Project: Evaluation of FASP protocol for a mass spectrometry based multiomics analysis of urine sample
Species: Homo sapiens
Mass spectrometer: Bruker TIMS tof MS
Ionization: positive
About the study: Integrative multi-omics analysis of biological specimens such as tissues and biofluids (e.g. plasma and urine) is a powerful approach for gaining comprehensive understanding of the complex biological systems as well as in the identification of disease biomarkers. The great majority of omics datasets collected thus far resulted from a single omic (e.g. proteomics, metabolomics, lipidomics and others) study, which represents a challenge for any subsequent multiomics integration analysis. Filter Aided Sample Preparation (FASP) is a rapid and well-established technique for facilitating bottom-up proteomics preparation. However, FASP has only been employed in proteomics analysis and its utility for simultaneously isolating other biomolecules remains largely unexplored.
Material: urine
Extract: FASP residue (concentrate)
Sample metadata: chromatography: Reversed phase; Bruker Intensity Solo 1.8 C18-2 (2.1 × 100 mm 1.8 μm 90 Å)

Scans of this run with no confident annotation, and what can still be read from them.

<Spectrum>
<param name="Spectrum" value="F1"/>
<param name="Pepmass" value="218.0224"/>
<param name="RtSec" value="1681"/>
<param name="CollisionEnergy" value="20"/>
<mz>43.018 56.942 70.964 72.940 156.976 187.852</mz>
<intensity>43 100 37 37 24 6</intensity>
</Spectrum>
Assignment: Likely inorganic or metal-containing ion.

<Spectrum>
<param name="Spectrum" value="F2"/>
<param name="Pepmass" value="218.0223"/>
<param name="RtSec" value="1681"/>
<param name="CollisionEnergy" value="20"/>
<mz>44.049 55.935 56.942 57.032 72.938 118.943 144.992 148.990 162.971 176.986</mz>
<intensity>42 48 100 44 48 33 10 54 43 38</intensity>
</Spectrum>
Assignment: Likely inorganic or metal-containing ion.

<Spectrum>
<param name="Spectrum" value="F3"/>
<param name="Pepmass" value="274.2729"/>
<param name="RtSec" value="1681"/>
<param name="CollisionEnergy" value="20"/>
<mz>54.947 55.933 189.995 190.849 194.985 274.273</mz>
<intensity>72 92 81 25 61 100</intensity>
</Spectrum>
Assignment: Ion formula probably C16H36NO2+. This ion alone may not settle the call. Some main peaks are unassigned, so the spectrum may be mixed.
